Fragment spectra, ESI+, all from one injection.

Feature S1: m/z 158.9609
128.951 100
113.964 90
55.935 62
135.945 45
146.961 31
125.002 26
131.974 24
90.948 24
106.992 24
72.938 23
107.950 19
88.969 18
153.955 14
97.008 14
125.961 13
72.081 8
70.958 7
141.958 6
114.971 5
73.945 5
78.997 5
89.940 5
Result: Likely inorganic or metal-containing ion. Estimated probability 0.80. RT = 3 s

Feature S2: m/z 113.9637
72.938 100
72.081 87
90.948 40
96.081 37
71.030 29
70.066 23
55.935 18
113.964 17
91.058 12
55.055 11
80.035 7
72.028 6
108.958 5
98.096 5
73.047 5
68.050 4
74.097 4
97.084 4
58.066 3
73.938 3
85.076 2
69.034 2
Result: Probably not a sample metabolite as such: iron adduct ion, FeC2H4NO+. A better scan would help confirm this. Estimated probability 0.95. RT = 4 s

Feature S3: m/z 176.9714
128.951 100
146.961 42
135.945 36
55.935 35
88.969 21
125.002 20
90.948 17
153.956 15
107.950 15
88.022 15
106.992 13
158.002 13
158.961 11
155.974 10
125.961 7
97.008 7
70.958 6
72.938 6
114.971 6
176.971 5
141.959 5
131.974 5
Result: Likely inorganic or metal-containing ion. Estimated probability 0.80. RT = 4 s

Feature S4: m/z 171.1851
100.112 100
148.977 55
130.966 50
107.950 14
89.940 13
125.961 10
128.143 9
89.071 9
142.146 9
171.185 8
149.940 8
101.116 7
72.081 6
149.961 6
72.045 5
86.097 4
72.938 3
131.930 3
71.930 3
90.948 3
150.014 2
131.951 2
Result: Ion C10H23N2+, likely [M+H]+ of C10H22N2; structure open. Some main peaks are unassigned, so the spectrum may be mixed. RT = 5 s

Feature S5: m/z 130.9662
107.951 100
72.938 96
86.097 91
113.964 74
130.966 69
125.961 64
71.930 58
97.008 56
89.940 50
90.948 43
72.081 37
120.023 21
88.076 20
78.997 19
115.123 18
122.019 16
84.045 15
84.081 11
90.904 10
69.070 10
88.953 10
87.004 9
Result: Probably not a sample metabolite as such: iron adduct ion, FeC2H5NO2+. Estimated probability 0.97. RT = 5 s

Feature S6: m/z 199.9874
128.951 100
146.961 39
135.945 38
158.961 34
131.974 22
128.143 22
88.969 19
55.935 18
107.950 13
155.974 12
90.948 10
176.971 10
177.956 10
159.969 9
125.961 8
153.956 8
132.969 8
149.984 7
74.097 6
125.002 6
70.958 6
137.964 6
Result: Likely inorganic or metal-containing ion. Estimated probability 0.80. RT = 5 s

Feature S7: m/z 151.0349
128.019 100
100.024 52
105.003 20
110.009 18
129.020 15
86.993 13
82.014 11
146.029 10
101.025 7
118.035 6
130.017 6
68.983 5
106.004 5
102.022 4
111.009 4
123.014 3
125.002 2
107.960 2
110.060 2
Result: Probably not a sample metabolite as such: magnesium adduct ion, MgC5H7N2O2+. Estimated probability 0.79. RT = 6 s

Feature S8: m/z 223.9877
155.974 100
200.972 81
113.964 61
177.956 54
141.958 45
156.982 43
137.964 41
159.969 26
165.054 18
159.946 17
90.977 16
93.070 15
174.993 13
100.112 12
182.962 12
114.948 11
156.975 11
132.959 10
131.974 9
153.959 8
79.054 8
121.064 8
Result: Likely inorganic or metal-containing ion. Estimated probability 0.80. RT = 6 s

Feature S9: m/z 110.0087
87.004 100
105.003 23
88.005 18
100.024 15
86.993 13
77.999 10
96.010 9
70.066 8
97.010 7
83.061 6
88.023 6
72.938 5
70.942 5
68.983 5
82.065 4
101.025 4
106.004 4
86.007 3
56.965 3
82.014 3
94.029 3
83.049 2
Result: Probably not a sample metabolite as such: magnesium adduct ion, MgC3H4NO2+. Estimated probability 0.94. RT = 9 s

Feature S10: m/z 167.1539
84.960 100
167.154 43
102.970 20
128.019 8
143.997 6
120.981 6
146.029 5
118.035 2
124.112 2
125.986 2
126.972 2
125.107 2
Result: Ion formula probably C10H19N2+. The call may need more than this one scan. Some main peaks are unassigned, so the spectrum may be mixed. RT = 10 s

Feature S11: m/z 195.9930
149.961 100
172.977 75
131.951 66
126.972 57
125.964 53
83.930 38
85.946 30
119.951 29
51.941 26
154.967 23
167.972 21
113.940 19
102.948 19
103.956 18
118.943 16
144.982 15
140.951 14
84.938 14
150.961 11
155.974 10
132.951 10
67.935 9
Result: Likely inorganic or metal-containing ion. Estimated probability 0.80. RT = 12 s

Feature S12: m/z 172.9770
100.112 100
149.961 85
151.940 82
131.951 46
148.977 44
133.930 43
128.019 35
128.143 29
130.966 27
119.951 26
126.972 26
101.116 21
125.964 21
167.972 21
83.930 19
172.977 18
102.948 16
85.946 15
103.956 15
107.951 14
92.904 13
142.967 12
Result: Likely inorganic or metal-containing ion. Estimated probability 0.80. RT = 12 s

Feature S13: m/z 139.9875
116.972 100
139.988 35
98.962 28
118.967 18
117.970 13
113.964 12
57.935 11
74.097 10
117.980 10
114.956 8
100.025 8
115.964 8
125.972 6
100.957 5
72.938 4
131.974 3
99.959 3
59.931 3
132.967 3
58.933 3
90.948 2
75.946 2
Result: Likely inorganic or metal-containing ion. Estimated probability 0.65. RT = 13 s

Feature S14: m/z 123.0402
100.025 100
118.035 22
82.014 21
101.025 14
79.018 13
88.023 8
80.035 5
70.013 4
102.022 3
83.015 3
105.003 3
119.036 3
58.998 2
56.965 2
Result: Probably not a sample metabolite as such: magnesium adduct ion, MgC4H7N2O+. Estimated probability 0.60. RT = 13 s

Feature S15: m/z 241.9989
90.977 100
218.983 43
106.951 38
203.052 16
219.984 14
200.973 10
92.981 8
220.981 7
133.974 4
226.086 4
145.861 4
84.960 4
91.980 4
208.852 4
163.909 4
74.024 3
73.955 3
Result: Likely inorganic or metal-containing ion. Estimated probability 0.80. RT = 13 s

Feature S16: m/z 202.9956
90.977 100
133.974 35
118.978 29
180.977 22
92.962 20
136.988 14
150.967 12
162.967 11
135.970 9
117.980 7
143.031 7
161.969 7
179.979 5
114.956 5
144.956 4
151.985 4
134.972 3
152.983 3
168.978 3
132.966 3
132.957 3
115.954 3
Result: Likely inorganic or metal-containing ion. Estimated probability 0.65. RT = 13 s

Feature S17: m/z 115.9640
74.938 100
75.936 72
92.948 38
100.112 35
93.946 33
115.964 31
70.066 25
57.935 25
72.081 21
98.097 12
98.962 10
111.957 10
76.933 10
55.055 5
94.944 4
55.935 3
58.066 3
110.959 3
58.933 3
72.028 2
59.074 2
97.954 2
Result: Likely inorganic or metal-containing ion. Estimated probability 0.80. RT = 13 s

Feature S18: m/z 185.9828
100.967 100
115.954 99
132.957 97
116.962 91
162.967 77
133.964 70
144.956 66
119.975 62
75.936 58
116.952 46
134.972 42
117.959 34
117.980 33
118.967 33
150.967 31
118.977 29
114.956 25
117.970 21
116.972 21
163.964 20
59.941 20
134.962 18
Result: Likely inorganic or metal-containing ion. Estimated probability 0.80. RT = 14 s

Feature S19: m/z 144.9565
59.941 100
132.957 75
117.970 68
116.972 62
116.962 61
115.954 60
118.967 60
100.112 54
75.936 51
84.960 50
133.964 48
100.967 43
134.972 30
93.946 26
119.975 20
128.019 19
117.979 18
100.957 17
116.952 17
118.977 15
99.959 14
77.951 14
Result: Likely inorganic or metal-containing ion. Estimated probability 0.80. RT = 14 s

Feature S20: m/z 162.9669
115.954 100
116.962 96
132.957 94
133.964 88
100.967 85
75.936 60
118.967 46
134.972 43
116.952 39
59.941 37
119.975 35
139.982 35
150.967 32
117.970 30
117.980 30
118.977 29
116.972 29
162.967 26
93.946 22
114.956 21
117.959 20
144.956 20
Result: Likely inorganic or metal-containing ion. Estimated probability 0.80. RT = 14 s

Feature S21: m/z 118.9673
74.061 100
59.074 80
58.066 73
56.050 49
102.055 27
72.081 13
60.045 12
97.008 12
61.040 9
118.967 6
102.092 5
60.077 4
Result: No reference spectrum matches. No formula scored well. RT = 14 s

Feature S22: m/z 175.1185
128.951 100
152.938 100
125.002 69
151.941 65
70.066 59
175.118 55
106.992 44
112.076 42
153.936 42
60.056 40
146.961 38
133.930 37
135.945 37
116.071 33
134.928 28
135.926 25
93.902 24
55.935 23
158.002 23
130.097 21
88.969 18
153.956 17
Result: Ion formula probably C6H15N4O2+. Some main peaks are unassigned, so the spectrum may be mixed. RT = 15 s

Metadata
Acquired on: Q Exactive
Run type: blank
Title: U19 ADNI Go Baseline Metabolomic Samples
